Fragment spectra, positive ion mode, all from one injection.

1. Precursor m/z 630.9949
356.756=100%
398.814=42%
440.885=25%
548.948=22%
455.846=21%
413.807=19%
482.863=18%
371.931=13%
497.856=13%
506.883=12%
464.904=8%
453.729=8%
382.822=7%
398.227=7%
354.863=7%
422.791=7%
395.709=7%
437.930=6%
Reads as inorganic or metal-containing ion. (p = 0.65). Eluted at 3060 s.

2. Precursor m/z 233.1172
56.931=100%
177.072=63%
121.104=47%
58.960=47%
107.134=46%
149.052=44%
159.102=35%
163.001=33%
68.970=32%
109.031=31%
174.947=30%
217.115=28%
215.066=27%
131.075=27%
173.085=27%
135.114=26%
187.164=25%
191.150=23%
Formula: undetermined. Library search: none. Eluted at 3060 s.

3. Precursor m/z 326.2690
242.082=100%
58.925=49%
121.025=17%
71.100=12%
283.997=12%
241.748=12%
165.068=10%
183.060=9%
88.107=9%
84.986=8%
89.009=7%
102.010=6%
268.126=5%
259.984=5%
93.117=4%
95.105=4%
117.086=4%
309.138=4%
Ion formula probably C19H36NO3+. This scan alone may not settle the call. Much of the strong signal is not assigned to this ion. Eluted at 3060 s.

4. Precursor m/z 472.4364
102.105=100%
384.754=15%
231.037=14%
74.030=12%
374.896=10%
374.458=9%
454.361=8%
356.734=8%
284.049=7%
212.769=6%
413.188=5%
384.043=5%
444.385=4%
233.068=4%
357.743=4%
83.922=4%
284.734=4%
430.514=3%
Ion formula probably C28H58NO4+. Eluted at 3060 s.

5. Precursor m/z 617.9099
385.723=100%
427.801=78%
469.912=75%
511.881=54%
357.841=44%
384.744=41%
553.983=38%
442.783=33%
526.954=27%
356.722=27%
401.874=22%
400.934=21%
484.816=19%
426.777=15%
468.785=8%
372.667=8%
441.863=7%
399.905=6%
Reads as inorganic or metal-containing ion. (p = 0.65). Eluted at 3060 s.

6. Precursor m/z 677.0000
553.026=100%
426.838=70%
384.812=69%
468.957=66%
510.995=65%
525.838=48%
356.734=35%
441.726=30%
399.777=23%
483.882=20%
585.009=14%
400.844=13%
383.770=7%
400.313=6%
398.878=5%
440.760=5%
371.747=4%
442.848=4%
Reads as inorganic or metal-containing ion. (p = 0.65). Eluted at 3061 s.

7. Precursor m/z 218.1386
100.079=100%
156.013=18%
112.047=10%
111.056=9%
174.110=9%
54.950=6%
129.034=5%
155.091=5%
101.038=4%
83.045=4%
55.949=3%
Ion formula probably C10H20NO4+. Much of the strong signal is not assigned to this ion. Eluted at 3061 s.

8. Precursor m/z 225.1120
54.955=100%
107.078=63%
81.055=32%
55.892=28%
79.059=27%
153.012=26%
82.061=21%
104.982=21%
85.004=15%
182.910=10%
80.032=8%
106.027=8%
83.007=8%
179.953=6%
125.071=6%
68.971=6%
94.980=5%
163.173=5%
Composition C12H17O4+; not identified further. This scan alone may not settle the call. Much of the strong signal is not assigned to this ion. Eluted at 3061 s.

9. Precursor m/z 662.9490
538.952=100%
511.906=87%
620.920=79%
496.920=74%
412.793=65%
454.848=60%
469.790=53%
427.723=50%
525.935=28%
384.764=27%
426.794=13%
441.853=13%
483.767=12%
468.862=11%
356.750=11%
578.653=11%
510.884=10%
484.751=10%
Reads as inorganic or metal-containing ion. (p = 0.65). Eluted at 3062 s.

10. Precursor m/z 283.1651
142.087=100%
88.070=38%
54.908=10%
Ion formula probably C14H23N2O4+. This scan alone may not settle the call. Eluted at 3062 s.

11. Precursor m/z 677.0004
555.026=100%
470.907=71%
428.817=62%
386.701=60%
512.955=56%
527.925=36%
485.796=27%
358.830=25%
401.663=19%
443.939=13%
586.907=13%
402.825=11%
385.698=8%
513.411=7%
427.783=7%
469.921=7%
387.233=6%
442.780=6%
Reads as inorganic or metal-containing ion. (p = 0.65). Eluted at 3062 s.

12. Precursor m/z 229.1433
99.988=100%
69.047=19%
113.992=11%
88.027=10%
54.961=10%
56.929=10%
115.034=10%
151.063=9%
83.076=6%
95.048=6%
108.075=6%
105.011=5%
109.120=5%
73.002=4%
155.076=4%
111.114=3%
Ion formula probably C12H21O4+. This ion alone may not settle the call. Much of the strong signal is not assigned to this ion. Eluted at 3062 s.

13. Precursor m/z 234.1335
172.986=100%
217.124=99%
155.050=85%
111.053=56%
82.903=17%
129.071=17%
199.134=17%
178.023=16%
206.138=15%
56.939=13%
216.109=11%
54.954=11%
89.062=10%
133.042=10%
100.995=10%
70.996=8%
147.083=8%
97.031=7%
Ion formula probably C10H20NO5+. Much of the strong signal is not assigned to this ion. Eluted at 3062 s.

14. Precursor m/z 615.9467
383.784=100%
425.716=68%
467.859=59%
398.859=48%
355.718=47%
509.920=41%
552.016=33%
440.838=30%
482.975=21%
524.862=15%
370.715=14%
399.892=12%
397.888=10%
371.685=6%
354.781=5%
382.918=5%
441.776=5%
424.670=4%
Reads as inorganic or metal-containing ion. (p = 0.65). Eluted at 3062 s.

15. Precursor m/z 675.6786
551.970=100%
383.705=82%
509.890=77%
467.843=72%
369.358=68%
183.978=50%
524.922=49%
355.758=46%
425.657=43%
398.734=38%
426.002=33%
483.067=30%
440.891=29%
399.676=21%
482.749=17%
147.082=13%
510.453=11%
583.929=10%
Reads as inorganic or metal-containing ion. (p = 0.65). Eluted at 3062 s.

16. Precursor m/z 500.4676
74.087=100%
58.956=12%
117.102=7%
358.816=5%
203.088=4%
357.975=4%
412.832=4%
Ion formula probably C30H62NO4+. This scan alone may not settle the call. Much of the strong signal is not assigned to this ion. Eluted at 3062 s.

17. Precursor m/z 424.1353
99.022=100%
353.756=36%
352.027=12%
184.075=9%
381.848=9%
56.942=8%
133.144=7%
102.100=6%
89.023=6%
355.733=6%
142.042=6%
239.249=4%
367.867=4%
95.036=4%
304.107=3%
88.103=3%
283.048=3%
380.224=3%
Formula: undetermined. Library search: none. Eluted at 3062 s.

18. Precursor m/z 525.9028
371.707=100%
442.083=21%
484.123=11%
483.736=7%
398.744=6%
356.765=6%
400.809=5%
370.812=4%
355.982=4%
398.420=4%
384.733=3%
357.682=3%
Reads as inorganic or metal-containing ion. (p = 0.65). Eluted at 3062 s.

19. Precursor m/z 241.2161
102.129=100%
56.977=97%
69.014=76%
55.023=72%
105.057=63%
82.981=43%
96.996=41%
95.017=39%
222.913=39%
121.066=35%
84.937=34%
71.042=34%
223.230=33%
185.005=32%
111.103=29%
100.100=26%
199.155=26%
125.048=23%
Ion formula probably C15H29O2+. Much of the strong signal is not assigned to this ion. Eluted at 3063 s.

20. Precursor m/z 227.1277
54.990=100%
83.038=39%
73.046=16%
Composition C12H19O4+; not identified further. This scan alone may not settle the call. Much of the strong signal is not assigned to this ion. Eluted at 3063 s.

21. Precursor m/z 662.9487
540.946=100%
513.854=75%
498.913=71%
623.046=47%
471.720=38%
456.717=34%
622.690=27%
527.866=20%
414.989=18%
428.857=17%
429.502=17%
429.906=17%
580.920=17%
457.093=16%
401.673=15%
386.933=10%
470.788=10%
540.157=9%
Reads as inorganic or metal-containing ion. (p = 0.65). Eluted at 3063 s.

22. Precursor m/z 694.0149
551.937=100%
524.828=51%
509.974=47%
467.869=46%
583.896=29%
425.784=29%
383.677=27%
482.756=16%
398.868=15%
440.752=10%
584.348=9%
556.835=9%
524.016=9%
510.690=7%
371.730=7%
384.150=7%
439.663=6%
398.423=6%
Reads as inorganic or metal-containing ion. (p = 0.65). Eluted at 3063 s.

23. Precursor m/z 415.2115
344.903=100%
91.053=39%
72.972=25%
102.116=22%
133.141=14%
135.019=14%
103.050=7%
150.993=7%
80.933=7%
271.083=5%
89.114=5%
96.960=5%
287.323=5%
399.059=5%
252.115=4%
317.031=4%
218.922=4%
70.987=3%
Ion formula probably C24H31O6+. This scan alone may not settle the call. Much of the strong signal is not assigned to this ion. Eluted at 3063 s.

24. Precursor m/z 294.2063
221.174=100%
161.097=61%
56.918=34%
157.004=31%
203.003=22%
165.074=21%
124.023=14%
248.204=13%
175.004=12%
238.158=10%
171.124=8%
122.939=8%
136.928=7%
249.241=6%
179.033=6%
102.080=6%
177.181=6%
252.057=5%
Ion formula probably C17H28NO3+. Much of the strong signal is not assigned to this ion. Eluted at 3063 s.

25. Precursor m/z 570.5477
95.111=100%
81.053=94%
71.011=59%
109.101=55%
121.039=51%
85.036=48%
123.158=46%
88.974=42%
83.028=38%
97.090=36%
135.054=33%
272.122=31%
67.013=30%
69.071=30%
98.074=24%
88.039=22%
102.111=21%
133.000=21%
Formula: undetermined. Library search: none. Eluted at 3063 s.

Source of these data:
Sample origin: Homo sapiens
MS platform: Orbitrap Eclipse
Preparation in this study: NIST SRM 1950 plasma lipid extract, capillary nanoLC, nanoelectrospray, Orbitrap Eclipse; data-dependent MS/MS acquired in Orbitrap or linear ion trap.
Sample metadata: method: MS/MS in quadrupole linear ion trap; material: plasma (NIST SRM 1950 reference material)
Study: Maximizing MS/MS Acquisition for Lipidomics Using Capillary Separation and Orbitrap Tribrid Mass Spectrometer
